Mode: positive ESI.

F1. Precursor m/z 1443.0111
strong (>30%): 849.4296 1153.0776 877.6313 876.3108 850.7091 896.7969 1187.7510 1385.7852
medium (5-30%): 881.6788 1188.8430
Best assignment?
Tentative composition C79H146NO17P2+. Some main peaks are unassigned, so the spectrum may be mixed. Elutes at 24.8 min.

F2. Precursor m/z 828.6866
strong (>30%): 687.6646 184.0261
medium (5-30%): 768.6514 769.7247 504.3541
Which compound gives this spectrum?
Tentative composition C48H95NO7P+. A better scan would help confirm this. Some main peaks are unassigned, so the spectrum may be mixed. Elutes at 24.9 min.

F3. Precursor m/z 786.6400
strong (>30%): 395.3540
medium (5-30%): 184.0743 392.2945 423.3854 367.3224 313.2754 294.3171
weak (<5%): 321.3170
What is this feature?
A weak lead: PE O-40:2, C45H88NO7P, [M+H]+. Confidence 0.55. Elutes at 24.9 min.
Peak formulas, by exact mass: m/z 184.0743 C5H15NO4P+; m/z 294.3171 C20H40N+; m/z 313.2754 C19H37O3+; m/z 321.3170 C22H41O+; m/z 367.3224 C23H43O3+; m/z 392.2945 C20H43NO4P+; m/z 395.3540 C25H47O3+; m/z 423.3854 C27H51O3+

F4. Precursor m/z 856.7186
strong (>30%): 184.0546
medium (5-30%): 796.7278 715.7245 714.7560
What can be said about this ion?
Tentative composition C50H99NO7P+. A better scan would help confirm this. Some main peaks are unassigned, so the spectrum may be mixed. Elutes at 24.9 min.

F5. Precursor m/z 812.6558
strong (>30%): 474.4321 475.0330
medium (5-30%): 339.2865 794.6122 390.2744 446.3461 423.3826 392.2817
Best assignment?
Likely formula C47H90NO7P ([M+H]+, ion C47H91NO7P+). Likely class: Glycerophospholipids. Confidence 0.71. Elutes at 24.9 min.
Peak formulas, by exact mass: m/z 392.2817 C23H38NO4+; m/z 474.4321 C31H56NO2+

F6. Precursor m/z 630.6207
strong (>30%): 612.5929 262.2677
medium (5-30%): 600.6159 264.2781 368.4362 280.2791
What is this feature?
Likely inorganic or metal-containing ion. Confidence 0.80. Elutes at 24.9 min.

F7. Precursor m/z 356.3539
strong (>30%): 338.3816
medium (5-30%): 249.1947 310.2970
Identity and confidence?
Tentative composition C22H46NO2+. Some main peaks are unassigned, so the spectrum may be mixed. Elutes at 24.9 min.

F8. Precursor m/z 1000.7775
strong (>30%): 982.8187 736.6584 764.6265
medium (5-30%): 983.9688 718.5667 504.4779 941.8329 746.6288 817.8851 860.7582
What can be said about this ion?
Tentative composition C60H107NO8P+. A better scan would help confirm this. Elutes at 25.0 min.

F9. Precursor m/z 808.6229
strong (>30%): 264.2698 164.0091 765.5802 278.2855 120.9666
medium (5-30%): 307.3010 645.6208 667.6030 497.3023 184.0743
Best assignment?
Tentative composition C47H87NO7P+. A better scan would help confirm this. Confidence 0.78. Elutes at 25.0 min.
Peak formulas, by exact mass: m/z 184.0743 C5H15NO4P+; m/z 264.2698 C18H34N+; m/z 278.2855 C19H36N+; m/z 307.3010 C21H39O+; m/z 645.6208 C43H81O3+; m/z 765.5802 C45H82O7P+ (loss of C2H5N)

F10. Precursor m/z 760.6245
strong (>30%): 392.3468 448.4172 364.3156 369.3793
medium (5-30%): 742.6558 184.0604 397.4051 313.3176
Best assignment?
Tentative composition C43H87NO7P+. Confidence 0.84. Elutes at 25.0 min.
Peak formulas, by exact mass: m/z 184.0604 C8H10NO4+; m/z 397.4051 C26H53O2+; m/z 448.4172 C29H54NO2+

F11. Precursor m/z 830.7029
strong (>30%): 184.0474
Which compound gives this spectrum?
Tentative composition C48H97NO7P+. A better scan would help confirm this. Some main peaks are unassigned, so the spectrum may be mixed. Elutes at 25.0 min.

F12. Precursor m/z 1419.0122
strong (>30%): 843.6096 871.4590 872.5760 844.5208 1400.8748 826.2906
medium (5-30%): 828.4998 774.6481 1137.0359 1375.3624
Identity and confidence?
Tentative composition C77H146NO17P2+. Some main peaks are unassigned, so the spectrum may be mixed. Elutes at 25.0 min.

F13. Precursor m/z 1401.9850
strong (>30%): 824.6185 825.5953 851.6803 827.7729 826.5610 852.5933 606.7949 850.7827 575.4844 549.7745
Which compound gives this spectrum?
Tentative composition C77H143O17P2+. Another ion of the same compound would help confirm this. Some main peaks are unassigned, so the spectrum may be mixed. Elutes at 25.0 min.

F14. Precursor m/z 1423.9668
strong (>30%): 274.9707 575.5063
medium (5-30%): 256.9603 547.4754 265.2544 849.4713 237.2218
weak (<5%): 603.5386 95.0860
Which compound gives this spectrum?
A weak lead: CL 68:4, C77H142O17P2, [M+Na]+. Confidence 0.53. Elutes at 25.0 min.
Peak formulas, by exact mass: m/z 95.0860 C7H11+; m/z 237.2218 C16H29O+; m/z 256.9603 C3H8NaO8P2+; m/z 265.2544 C18H33O+; m/z 274.9707 C3H10NaO9P2+

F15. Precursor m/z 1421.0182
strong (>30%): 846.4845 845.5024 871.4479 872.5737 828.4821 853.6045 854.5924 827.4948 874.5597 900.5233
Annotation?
Tentative composition C77H146NO17P2+. The selected precursor is its M+2 isotope peak. Elutes at 25.1 min.

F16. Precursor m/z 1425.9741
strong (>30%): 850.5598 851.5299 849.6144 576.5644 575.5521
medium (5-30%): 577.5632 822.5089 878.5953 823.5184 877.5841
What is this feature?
Tentative composition C77H142NaO17P2+. The selected precursor is its M+2 isotope peak. Elutes at 25.1 min.

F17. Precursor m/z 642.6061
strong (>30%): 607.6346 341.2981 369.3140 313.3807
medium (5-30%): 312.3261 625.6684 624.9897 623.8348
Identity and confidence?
Tentative composition C39H80NO5+. Some main peaks are unassigned, so the spectrum may be mixed. Elutes at 25.2 min.

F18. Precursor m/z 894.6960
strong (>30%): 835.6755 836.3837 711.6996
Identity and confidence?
The ion is C50H98NNaO8P+. Another ion of the same compound would help confirm this. Elutes at 25.2 min.

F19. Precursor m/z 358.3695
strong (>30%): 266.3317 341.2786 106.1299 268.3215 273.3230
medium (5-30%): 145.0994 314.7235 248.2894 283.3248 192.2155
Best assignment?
Tentative composition C22H48NO2+. Elutes at 25.2 min.

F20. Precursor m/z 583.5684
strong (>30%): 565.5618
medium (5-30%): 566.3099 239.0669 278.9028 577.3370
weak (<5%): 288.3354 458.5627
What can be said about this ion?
Tentative composition C37H75O4+. Elutes at 25.3 min.

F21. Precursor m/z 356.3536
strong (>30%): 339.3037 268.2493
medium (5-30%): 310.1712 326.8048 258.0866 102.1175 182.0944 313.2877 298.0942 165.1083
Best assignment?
Tentative composition C22H46NO2+. Some main peaks are unassigned, so the spectrum may be mixed. Elutes at 25.3 min.

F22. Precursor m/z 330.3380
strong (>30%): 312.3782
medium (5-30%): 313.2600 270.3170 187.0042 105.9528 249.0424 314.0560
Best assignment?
Tentative composition C20H44NO2+. Some main peaks are unassigned, so the spectrum may be mixed. Elutes at 25.3 min.

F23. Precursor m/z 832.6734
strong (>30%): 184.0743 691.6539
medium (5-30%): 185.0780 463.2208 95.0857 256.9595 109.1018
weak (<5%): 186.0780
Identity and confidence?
Tentative composition C47H93NO8P+. The selected precursor is its M+2 isotope peak. Confidence 0.60. Elutes at 25.3 min.

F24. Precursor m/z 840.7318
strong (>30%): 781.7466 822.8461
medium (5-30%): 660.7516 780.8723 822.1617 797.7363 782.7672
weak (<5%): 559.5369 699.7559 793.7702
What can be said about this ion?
Tentative composition C50H98NO8+. Some main peaks are unassigned, so the spectrum may be mixed. Elutes at 25.4 min.

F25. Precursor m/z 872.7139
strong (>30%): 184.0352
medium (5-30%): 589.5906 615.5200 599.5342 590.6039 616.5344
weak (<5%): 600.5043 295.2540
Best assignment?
The ion is C50H99NO8P+. A better scan would help confirm this. Elutes at 25.4 min.

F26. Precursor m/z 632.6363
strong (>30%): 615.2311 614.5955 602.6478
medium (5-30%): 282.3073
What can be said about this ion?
The ion is C42H82NO2+. A better scan would help confirm this. Some main peaks are unassigned, so the spectrum may be mixed. Elutes at 25.4 min.

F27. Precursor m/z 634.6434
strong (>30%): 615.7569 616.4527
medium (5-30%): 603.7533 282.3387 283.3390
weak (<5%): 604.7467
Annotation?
The ion is C42H82NO2+. The selected precursor is its M+2 isotope peak. Elutes at 25.5 min.

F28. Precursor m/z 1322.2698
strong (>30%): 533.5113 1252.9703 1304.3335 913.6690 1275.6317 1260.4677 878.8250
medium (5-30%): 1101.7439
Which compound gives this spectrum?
Tentative composition C84H166N2NaO6+. Another ion of the same compound would help confirm this. Elutes at 25.5 min.

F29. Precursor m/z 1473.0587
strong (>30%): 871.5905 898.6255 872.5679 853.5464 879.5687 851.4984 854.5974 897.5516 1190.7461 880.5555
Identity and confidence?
Tentative composition C81H152NO17P2+. Some main peaks are unassigned, so the spectrum may be mixed. Elutes at 25.6 min.

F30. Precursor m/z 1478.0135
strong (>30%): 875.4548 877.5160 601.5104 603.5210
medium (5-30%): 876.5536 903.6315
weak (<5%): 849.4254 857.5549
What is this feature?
Tentative composition C81H148NaO17P2+. A better scan would help confirm this. Some main peaks are unassigned, so the spectrum may be mixed. Elutes at 25.6 min.

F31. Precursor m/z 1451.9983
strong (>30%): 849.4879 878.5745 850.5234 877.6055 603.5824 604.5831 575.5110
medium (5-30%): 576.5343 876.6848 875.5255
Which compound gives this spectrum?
Tentative composition C79H146NaO17P2+. A better scan would help confirm this. Some main peaks are unassigned, so the spectrum may be mixed. Elutes at 25.7 min.

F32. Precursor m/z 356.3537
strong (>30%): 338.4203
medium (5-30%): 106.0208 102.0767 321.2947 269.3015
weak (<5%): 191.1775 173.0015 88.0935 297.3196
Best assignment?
Tentative composition C22H46NO2+. Some main peaks are unassigned, so the spectrum may be mixed. Elutes at 25.8 min.

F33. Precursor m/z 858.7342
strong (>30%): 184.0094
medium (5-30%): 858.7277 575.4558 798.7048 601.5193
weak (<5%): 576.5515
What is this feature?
Tentative composition C50H101NO7P+. A better scan would help confirm this. Some main peaks are unassigned, so the spectrum may be mixed. Elutes at 25.8 min.

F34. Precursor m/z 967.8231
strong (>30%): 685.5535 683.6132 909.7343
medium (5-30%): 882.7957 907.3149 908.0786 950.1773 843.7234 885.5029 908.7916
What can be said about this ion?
Tentative composition C57H112N2O7P+. A better scan would help confirm this. Elutes at 25.8 min.

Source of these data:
Species: Homo sapiens
Mass spectrometer: LTQ Orbitrap Velos
Preparation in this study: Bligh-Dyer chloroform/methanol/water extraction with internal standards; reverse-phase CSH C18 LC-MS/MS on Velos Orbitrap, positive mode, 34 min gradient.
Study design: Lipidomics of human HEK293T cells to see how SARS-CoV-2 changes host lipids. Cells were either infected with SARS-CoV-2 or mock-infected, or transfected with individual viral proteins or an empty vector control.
Run details: time: 48 h; strain: HEK293T; material: cells; treatment: viral protein orf6 plasmid
Data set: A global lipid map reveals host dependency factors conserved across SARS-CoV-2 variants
